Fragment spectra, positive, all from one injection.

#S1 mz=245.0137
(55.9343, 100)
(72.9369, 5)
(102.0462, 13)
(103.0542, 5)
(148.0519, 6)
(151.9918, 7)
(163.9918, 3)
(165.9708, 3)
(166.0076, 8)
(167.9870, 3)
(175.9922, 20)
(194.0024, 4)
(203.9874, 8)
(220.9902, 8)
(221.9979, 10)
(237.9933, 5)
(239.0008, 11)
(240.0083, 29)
Reads as iron adduct ion (FeC11H11NO2+). It comes off at 399 s.

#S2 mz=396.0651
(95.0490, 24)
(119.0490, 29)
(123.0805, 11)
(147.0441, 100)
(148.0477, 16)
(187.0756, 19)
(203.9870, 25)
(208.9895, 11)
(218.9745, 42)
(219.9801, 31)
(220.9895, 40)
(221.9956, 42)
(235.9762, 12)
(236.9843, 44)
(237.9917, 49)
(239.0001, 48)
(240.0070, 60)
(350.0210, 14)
Ion C19H14N3O5S+, likely [M+H]+ of C19H13N3O5S; structure open. It comes off at 401 s.
Assigned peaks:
  95.0490: C6H7O+
  119.0490: C8H7O+
  147.0441: C9H7O2+
  208.9895: C9H5O4S+
  239.0001: C10H7O5S+
  240.0070: C8H6N3O4S+

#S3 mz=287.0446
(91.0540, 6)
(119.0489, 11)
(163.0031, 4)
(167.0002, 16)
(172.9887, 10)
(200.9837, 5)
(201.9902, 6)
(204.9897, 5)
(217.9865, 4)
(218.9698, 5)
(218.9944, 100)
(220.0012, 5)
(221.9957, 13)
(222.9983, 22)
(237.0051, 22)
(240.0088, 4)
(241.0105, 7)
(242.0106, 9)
Reads as iron adduct ion (FeC10H17NO5+). It comes off at 401 s.

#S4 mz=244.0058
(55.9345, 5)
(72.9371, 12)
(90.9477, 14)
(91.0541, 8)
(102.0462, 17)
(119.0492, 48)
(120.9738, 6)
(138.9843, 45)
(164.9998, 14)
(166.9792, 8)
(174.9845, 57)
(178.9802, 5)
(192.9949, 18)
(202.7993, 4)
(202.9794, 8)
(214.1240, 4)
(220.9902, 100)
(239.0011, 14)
Reads as iron adduct ion (FeC11H10NO2+). It comes off at 401 s.

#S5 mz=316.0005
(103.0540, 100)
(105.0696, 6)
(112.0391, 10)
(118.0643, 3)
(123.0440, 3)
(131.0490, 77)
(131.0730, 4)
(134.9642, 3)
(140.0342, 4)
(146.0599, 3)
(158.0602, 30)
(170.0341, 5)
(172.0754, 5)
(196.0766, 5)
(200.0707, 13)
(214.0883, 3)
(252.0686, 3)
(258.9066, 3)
By mass alone: 112.0391 C5H6NO2+, 105.0696 C8H9+, 103.0540 C8H7+. Formula candidates: C12H15BrNO2S+ 0.37. It comes off at 401 s.

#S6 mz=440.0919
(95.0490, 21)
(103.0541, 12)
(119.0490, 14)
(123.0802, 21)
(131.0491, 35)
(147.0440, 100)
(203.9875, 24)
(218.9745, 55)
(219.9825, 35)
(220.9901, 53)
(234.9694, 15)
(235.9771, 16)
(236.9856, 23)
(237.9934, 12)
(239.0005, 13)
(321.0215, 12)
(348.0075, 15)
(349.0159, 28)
Reads as calcium adduct ion (CaC17H24N2O7S+). It comes off at 402 s.

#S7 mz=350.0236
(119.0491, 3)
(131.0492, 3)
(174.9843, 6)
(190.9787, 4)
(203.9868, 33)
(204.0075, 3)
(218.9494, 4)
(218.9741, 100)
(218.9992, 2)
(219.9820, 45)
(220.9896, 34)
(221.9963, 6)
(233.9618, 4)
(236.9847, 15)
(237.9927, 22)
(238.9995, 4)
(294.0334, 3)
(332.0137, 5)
Reads as inorganic or metal-containing ion. It comes off at 402 s.

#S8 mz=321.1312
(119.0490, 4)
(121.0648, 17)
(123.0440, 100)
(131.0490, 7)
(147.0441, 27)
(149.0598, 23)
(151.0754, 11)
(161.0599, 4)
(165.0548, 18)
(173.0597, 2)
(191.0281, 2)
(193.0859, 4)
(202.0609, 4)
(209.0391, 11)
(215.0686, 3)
By mass alone: 151.0754 C9H11O2+, 123.0440 C7H7O2+, 121.0648 C8H9O+. Formula candidates: C15H22NaO6+ 0.13. It comes off at 403 s.

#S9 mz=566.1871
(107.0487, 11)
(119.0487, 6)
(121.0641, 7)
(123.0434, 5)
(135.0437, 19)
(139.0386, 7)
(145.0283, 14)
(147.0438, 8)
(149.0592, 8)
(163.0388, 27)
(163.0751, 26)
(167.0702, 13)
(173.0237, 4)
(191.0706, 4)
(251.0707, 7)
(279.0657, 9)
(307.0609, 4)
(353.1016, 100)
Ion C26H32NO13+, likely [M+NH4]+ of C26H28O13; structure open. It comes off at 403 s.
Assigned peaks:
  107.0487: C7H7O+
  119.0487: C8H7O+
  121.0641: C8H9O+
  123.0434: C7H7O2+
  135.0437: C8H7O2+
  139.0386: C7H7O3+
  145.0283: C9H5O2+
  147.0438: C9H7O2+
  149.0592: C9H9O2+
  163.0388: C9H7O3+
  163.0751: C10H11O2+
  167.0702: C9H11O3+
  251.0707: C16H11O3+
  279.0657: C17H11O4+
  353.1016: C20H17O6+

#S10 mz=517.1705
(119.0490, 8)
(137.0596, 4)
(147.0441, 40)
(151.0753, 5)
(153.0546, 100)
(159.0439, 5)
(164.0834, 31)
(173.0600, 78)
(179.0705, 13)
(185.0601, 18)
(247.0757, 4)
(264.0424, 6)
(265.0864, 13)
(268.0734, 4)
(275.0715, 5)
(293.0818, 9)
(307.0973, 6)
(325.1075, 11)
Tentative composition C26H29O11+. It comes off at 403 s.
Assigned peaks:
  119.0490: C8H7O+
  137.0596: C8H9O2+
  147.0441: C9H7O2+
  151.0753: C9H11O2+
  153.0546: C8H9O3+
  159.0439: C10H7O2+
  164.0834: C10H12O2+•
  173.0600: C11H9O2+
  179.0705: C10H11O3+
  185.0601: C12H9O2+
  265.0864: C17H13O3+
  325.1075: C19H17O5+

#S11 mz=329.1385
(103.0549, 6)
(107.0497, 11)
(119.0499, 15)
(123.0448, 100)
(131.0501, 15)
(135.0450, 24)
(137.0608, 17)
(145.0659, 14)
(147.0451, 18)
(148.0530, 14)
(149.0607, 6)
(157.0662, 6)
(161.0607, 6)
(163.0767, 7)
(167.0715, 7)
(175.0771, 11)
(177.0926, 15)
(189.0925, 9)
The ion is C19H21O5+. This ion alone may not settle the call. It comes off at 405 s.

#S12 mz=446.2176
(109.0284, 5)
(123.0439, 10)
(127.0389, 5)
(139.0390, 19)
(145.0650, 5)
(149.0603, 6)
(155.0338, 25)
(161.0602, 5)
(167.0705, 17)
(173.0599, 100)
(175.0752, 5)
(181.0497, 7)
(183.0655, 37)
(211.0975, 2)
Ion C24H32NO7+, likely [M+NH4]+ of C24H28O7; structure open. It comes off at 407 s.
Assigned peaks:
  109.0284: C6H5O2+
  123.0439: C7H7O2+
  127.0389: C6H7O3+
  139.0390: C7H7O3+
  145.0650: C10H9O+
  149.0603: C9H9O2+
  155.0338: C7H7O4+
  161.0602: C10H9O2+
  167.0705: C9H11O3+
  173.0599: C11H9O2+
  175.0752: C11H11O2+
  181.0497: C9H9O4+
  183.0655: C9H11O4+

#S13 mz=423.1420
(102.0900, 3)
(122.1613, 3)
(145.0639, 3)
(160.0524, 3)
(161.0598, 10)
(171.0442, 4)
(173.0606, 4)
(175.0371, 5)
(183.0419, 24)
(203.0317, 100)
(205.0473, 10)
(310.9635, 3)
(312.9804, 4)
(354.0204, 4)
Ion C22H24NaO7+, likely [M+Na]+ of C22H24O7; structure open. It comes off at 407 s.
Assigned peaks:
  161.0598: C10H9O2+
  171.0442: C11H7O2+
  175.0371: C8H8NaO3+
  183.0419: C10H8NaO2+
  203.0317: C9H8NaO4+
  205.0473: C9H10NaO4+

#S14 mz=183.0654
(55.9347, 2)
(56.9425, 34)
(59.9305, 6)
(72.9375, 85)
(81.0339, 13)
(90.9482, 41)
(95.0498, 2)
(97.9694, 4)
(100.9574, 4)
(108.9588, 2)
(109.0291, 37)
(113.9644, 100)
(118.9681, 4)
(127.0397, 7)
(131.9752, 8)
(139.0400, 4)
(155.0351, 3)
The ion is C9H11O4+. This ion alone may not settle the call. Some main peaks are unassigned, so the spectrum may be mixed. It comes off at 409 s.

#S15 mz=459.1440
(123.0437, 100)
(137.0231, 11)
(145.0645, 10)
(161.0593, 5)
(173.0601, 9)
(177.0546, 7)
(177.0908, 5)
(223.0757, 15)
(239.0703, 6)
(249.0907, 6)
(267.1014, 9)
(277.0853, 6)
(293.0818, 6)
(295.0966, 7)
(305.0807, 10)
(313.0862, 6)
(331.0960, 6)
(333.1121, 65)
Tentative composition C27H23O7+. It comes off at 412 s.
Assigned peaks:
  123.0437: C7H7O2+
  137.0231: C7H5O3+
  145.0645: C10H9O+
  161.0593: C10H9O2+
  173.0601: C11H9O2+
  177.0546: C10H9O3+
  177.0908: C11H13O2+
  223.0757: C15H11O2+
  239.0703: C15H11O3+
  249.0907: C17H13O2+
  267.1014: C17H15O3+
  277.0853: C18H13O3+
  295.0966: C18H15O4+
  305.0807: C19H13O4+
  313.0862: C21H13O3+
  331.0960: C21H15O4+
  333.1121: C21H17O4+

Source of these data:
Organism: Piper
Mass spectrometer: Orbitrap ID-X
Study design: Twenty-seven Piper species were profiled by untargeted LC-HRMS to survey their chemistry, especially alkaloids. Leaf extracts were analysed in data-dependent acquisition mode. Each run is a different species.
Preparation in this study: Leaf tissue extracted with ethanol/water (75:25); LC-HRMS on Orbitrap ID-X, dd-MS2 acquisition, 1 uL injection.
Material: leaf
Method: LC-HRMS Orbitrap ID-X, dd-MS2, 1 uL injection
Extract: ethanol/water 75:25
Study: Piper Plants LC-HRMS Screening
Repository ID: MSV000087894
